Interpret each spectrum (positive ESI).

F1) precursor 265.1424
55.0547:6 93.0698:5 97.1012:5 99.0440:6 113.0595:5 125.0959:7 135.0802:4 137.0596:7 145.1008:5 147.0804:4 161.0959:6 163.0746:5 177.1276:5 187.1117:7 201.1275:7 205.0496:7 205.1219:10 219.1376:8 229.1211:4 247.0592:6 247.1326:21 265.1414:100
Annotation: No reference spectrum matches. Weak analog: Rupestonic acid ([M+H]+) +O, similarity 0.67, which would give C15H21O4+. Formula candidates: C10H22ClN4O2+ (76% of fragment height). Precursor loses H2O to 247.1326, CH2O2 to 219.1376, C2H4O2 to 205.1219, CH2O2 + H2O to 201.1275. Fragments with one fitting formula: 145.1008 C11H13+, 137.0596 C8H9O2+, 135.0802 C9H11O+, 125.0959 C8H13O+, 113.0595 C6H9O2+, 99.0440 C5H7O2+, 97.1012 C7H13+, 93.0698 C7H9+, 55.0547 C4H7+. RT 3.6 min.

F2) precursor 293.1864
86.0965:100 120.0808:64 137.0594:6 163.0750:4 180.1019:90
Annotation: [M+H]+ of C16H24N2O3; probably COC(=O)C(Cc1ccccc1)NC(=O)C(N)CC(C)C or a near isomer. Class: Carboxylic acids and derivatives. RT 3.3 min.
Assigned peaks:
  86.0965 C5H12N+
  120.0808 C8H10N+ loss of C8H15NO3
  137.0594 C8H9O2+ loss of C8H16N2O
  163.0750 C10H11O2+ loss of C6H14N2O
  180.1019 C10H14NO2+ loss of C6H11NO
Candidates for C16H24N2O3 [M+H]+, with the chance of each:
  COC(=O)C(Cc1ccccc1)NC(=O)C(N)CC(C)C: 70%
  something else: 30%

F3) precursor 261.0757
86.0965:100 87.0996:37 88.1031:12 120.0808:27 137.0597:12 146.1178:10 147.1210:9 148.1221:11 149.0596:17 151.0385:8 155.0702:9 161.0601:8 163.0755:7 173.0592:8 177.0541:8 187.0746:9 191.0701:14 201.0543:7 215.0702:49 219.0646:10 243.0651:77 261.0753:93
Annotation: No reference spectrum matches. Formula: undetermined. Precursor loses H2O to 243.0651, CH2O2 to 215.0702. Fragments with one fitting formula: 155.0702 C8H11O3+, 151.0385 C8H7O3+, 137.0597 C8H9O2+, 86.0965 C5H12N+. Commonly read as 86.0965 (leucine or isoleucine immonium), though other structures fit. RT 3.1 min.

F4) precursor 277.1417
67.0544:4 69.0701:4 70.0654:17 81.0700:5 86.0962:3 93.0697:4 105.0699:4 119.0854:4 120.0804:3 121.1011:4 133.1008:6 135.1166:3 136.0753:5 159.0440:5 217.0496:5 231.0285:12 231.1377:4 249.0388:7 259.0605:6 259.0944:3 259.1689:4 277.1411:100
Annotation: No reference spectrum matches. Formula: undetermined. Fragments with one fitting formula: 135.1166 C10H15+, 120.0804 C8H10N+, 119.0854 C9H11+, 105.0699 C8H9+, 93.0697 C7H9+, 86.0962 C5H12N+, 81.0700 C6H9+, 70.0654 C4H8N+, 69.0701 C5H9+, 67.0544 C5H7+. Commonly read as 120.0804 (phenylalanine immonium), 86.0962 (leucine or isoleucine immonium), 70.0654 (proline immonium), though other structures fit. RT 3.7 min.

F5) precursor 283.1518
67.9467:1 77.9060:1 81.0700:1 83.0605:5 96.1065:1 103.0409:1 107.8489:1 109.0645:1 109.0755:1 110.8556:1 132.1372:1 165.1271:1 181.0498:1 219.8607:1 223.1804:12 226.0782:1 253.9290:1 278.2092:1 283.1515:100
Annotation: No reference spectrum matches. Formula: undetermined. Fragments with one fitting formula: 165.1271 C11H17O+, 109.0755 C6H9N2+, 109.0645 C7H9O+, 83.0605 C4H7N2+, 81.0700 C6H9+. RT 3.3 min.

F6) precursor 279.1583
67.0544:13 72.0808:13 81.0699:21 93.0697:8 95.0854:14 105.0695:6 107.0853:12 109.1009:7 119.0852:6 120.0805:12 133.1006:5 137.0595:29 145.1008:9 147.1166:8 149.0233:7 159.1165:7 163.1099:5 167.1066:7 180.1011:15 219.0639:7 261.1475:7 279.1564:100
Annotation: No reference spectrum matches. Formula: undetermined. Precursor loses H2O to 261.1475, C5H8O4 to 147.1166. Fragments with one fitting formula: 167.1066 C10H15O2+, 159.1165 C12H15+, 147.1166 C11H15+, 145.1008 C11H13+, 120.0805 C8H10N+, 119.0852 C9H11+, 109.1009 C8H13+, 107.0853 C8H11+, 105.0695 C8H9+, 95.0854 C7H11+, 93.0697 C7H9+, 81.0699 C6H9+, 72.0808 C4H10N+, 67.0544 C5H7+. Commonly read as 120.0805 (phenylalanine immonium), though other structures fit. RT 3.7 min.

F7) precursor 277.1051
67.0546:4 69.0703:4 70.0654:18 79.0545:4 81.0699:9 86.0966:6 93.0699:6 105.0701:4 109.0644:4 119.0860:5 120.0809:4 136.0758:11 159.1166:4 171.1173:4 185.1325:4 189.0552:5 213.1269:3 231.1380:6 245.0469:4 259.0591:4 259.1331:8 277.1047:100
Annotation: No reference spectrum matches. Formula: undetermined. Fragments with one fitting formula: 159.1166 C12H15+, 136.0758 C8H10NO+, 120.0809 C8H10N+, 109.0644 C7H9O+, 105.0701 C8H9+, 93.0699 C7H9+, 86.0966 C5H12N+, 81.0699 C6H9+, 79.0545 C6H7+, 70.0654 C4H8N+, 69.0703 C5H9+, 67.0546 C5H7+. Commonly read as 136.0758 (tyrosine immonium), 120.0809 (phenylalanine immonium), 86.0966 (leucine or isoleucine immonium), though other structures fit. RT 3.6 min.

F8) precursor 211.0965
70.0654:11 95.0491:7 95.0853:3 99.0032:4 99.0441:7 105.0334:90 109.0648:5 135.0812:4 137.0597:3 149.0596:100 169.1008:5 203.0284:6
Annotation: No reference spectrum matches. Formula: undetermined. Fragments with one fitting formula: 99.0441 C5H7O2+, 95.0491 C6H7O+, 70.0654 C4H8N+. RT 3.4 min.

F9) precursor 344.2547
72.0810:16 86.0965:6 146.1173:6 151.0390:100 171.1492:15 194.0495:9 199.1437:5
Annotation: Tentative composition C17H34N3O4+. A better scan would help confirm this. RT 3.3 min.
Assigned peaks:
  72.0810 C4H10N+
  86.0965 C5H12N+
  146.1173 C7H16NO2+ loss of C10H18N2O2
  151.0390 C8H7O3+ loss of C9H27N3O
  171.1492 C9H19N2O+ loss of C8H15NO3
  199.1437 C10H19N2O2+ loss of C7H15NO2

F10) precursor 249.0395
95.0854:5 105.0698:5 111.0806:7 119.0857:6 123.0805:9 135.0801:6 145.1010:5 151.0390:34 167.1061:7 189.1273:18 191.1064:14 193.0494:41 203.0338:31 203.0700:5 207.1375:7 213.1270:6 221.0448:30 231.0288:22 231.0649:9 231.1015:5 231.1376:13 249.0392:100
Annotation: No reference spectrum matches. Formula candidates: C12H9O6+ (40% of fragment height). If right, neutral C12H8O6, [M+H]+. Under C12H9O6+: fragment formulas: 231.0288 C12H7O5+, 221.0448 C11H9O5+, 203.0338 C11H7O4+, 193.0494 C10H9O4+, 151.0390 C8H7O3+. Precursor loses H2O to 231.0288, CO to 221.0448, CH2O2 to 203.0338. RT 3.2 min.

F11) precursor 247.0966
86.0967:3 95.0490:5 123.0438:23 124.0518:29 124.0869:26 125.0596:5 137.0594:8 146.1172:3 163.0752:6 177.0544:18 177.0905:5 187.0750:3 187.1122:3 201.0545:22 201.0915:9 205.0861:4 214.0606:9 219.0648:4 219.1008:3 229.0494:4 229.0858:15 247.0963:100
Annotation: Possibly a dimer of the ion at 124.0518. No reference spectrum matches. Formula: undetermined. Precursor loses H2O to 229.0858, C2H4 to 219.0648, CH2O2 to 201.0915, C2H6O to 201.0545. Fragments with one fitting formula: 125.0596 C7H9O2+, 124.0869 C6H10N3+, 123.0438 C7H7O2+, 95.0490 C6H7O+, 86.0967 C5H12N+. RT 3.1 min.

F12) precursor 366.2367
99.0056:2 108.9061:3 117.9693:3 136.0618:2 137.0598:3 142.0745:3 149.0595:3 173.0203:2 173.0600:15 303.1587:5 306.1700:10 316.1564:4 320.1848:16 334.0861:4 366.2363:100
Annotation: Composition C17H33N3NaO4+; not identified further. This ion alone may not settle the call. RT 3.2 min.

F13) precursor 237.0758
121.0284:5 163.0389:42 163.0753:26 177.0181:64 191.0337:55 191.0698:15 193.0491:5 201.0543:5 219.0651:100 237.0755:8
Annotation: Tentatively Orthosporin, CC(O)Cc1cc2cc(O)cc(O)c2c(=O)o1 (C12H12O5, [M+H]+). Class: Isocoumarins and derivatives. RT 3.4 min.
Assigned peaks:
  121.0284 C7H5O2+ loss of C5H8O3
  163.0389 C9H7O3+ loss of C3H6O2
  163.0753 C10H11O2+ loss of C2H2O3
  177.0181 C9H5O4+ loss of C3H8O
  191.0337 C10H7O4+ loss of C2H6O
  191.0698 C11H11O3+ loss of CH2O2
  193.0491 C10H9O4+ loss of C2H4O
  201.0543 C12H9O3+ loss of 2 H2O
  219.0651 C12H11O4+ loss of H2O
  237.0755 C12H13O5+ precursor
Candidates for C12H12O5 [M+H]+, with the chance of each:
  Orthosporin, CC(O)Cc1cc2cc(O)cc(O)c2c(=O)o1: 68%
  something else: 32%

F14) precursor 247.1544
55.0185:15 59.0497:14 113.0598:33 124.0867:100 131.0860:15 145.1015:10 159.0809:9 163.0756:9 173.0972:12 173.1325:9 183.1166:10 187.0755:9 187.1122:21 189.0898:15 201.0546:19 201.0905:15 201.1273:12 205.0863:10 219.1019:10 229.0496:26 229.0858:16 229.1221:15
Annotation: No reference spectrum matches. Formula: undetermined. Fragments with one fitting formula: 124.0867 C6H10N3+, 113.0598 C6H9O2+. RT 3.7 min.

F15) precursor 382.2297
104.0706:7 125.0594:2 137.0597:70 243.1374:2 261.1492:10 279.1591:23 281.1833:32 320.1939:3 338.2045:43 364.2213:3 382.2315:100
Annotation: Ion C17H33N3NaO5+, likely [M+Na]+ of C17H33N3O5; structure open. A better scan would help confirm this. RT 3.3 min.
Assigned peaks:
  104.0706 C4H10NO2+
  137.0597 C8H9O2+
  261.1492 C16H21O3+ loss of CH12N3NaO2
  279.1591 C16H23O4+ loss of CH10N3NaO
  281.1833 C13H26N2NaO3+ loss of C4H7NO2
  338.2045 C15H29N3NaO4+ loss of C2H4O
  364.2213 C17H31N3NaO4+ loss of H2O
  382.2315 C17H33N3NaO5+ precursor

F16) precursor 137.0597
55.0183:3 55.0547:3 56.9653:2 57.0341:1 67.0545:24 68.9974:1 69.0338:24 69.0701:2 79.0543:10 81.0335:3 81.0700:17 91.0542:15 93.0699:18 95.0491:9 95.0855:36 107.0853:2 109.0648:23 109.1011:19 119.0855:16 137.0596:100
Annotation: Composition C8H9O2+; not identified further. RT 3.6 min.
Assigned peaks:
  55.0183 C3H3O+ loss of C5H6O
  55.0547 C4H7+ loss of C4H2O2
  67.0545 C5H7+ loss of C3H2O2
  69.0338 C4H5O+ loss of C4H4O
  79.0543 C6H7+ loss of C2H2O2
  81.0335 C5H5O+ loss of C3H4O
  81.0700 C6H9+ loss of C2O2
  91.0542 C7H7+ loss of CH2O2
  93.0699 C7H9+ loss of CO2
  95.0491 C6H7O+ loss of C2H2O
  109.0648 C7H9O+ loss of CO
  137.0596 C8H9O2+ precursor

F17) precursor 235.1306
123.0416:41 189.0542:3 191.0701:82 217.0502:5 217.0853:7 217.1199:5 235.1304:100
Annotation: Tentative composition C12H20NaO3+. This ion alone may not settle the call. RT 3.2 min.

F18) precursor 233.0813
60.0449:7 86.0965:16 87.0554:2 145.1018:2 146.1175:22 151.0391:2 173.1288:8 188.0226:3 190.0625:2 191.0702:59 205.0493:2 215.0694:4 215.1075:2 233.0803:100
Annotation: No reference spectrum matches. Formula: undetermined. Precursor loses C2H2O to 191.0702. Fragments with one fitting formula: 86.0965 C5H12N+, 60.0449 C2H6NO+. Commonly read as 86.0965 (leucine or isoleucine immonium), though other structures fit. RT 3.3 min.

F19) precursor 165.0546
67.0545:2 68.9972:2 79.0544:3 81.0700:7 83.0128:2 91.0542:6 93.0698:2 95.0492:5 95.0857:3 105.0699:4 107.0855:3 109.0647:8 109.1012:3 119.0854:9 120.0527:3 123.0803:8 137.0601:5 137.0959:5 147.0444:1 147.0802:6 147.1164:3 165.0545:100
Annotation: Composition C9H9O3+; not identified further. RT 3.4 min.
Assigned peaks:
  67.0545 C5H7+ loss of C4H2O3
  68.9972 C3HO2+ loss of C6H8O
  79.0544 C6H7+ loss of C3H2O3
  81.0700 C6H9+ loss of C3O3
  83.0128 C4H3O2+ loss of C5H6O
  91.0542 C7H7+ loss of C2H2O3
  93.0698 C7H9+ loss of C2O3
  95.0492 C6H7O+ loss of C3H2O2
  109.0647 C7H9O+ loss of C2O2
  137.0601 C8H9O2+ loss of CO
  147.0444 C9H7O2+ loss of H2O
  165.0545 C9H9O3+ precursor

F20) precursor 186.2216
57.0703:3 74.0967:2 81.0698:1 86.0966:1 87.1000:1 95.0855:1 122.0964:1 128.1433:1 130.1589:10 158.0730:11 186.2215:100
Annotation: Composition C12H28N+; not identified further. Class: Organonitrogen compounds. RT 3.5 min.
Assigned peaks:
  57.0703 C4H9+ loss of C8H19N
  74.0967 C4H12N+ loss of C8H16
  86.0966 C5H12N+ loss of C7H16
  128.1433 C8H18N+ loss of C4H10
  130.1589 C8H20N+ loss of C4H8
  186.2215 C12H28N+ precursor

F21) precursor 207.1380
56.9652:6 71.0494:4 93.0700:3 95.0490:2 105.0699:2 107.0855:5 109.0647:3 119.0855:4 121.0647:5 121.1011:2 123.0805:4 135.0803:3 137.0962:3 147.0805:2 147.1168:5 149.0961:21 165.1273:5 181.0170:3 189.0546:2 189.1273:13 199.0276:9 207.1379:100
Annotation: Ion C13H19O2+, likely [M+H]+ of C13H18O2; structure open. RT 3.2 min.
Assigned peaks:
  71.0494 C4H7O+ loss of C9H12O
  93.0700 C7H9+ loss of C6H10O2
  95.0490 C6H7O+ loss of C7H12O
  105.0699 C8H9+ loss of C5H10O2
  107.0855 C8H11+ loss of C5H8O2
  109.0647 C7H9O+ loss of C6H10O
  119.0855 C9H11+ loss of C4H8O2
  121.0647 C8H9O+ loss of C5H10O
  123.0805 C8H11O+ loss of C5H8O
  135.0803 C9H11O+ loss of C4H8O
  137.0962 C9H13O+ loss of C4H6O
  147.0805 C10H11O+ loss of C3H8O
  147.1168 C11H15+ loss of C2H4O2
  149.0961 C10H13O+ loss of C3H6O
  165.1273 C11H17O+ loss of C2H2O
  189.1273 C13H17O+ loss of H2O
  207.1379 C13H19O2+ precursor
Candidates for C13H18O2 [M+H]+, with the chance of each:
  4-Oxo-b-ionone, CC(=O)C=CC1=C(C)C(=O)CCC1(C)C: 7%
  CC1=CCC2(O1)C(C)=CC(=O)CC2(C)C: 6%
  3,5,5-trimethyl-4-[(E)-3-oxobut-1-enyl]cyclohex-3-en-1-one, CC(=O)C=CC1=C(C)CC(=O)CC1(C)C: 5%
  something else: 82%

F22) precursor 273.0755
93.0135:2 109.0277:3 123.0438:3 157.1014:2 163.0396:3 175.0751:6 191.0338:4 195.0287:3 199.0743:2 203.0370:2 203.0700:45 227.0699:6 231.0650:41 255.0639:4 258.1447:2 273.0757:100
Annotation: Tentatively Corynesidone A, Cc1cc(O)cc2c1Oc1cc(O)cc(C)c1C(=O)O2 (C15H12O5, [M+H]+). RT 3.3 min.
Assigned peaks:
  109.0277 C6H5O2+ loss of C9H8O3
  123.0438 C7H7O2+ loss of C8H6O3
  157.1014 C12H13+ loss of C3O5
  163.0396 C9H7O3+ loss of C6H6O2
  175.0751 C11H11O2+ loss of C4H2O3
  191.0338 C10H7O4+ loss of C5H6O
  195.0287 C9H7O5+ loss of C6H6
  199.0743 C13H11O2+ loss of C2H2O3
  203.0700 C12H11O3+ loss of C3H2O2
  227.0699 C14H11O3+ loss of CH2O2
  231.0650 C13H11O4+ loss of C2H2O
  273.0757 C15H13O5+ precursor
Candidates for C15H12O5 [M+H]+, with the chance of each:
  Corynesidone A, Cc1cc(O)cc2c1Oc1cc(O)cc(C)c1C(=O)O2: 63%
  something else: 37%

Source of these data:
Source given for the study: environmental samples
Mass spectrometer: Q Exactive
Sample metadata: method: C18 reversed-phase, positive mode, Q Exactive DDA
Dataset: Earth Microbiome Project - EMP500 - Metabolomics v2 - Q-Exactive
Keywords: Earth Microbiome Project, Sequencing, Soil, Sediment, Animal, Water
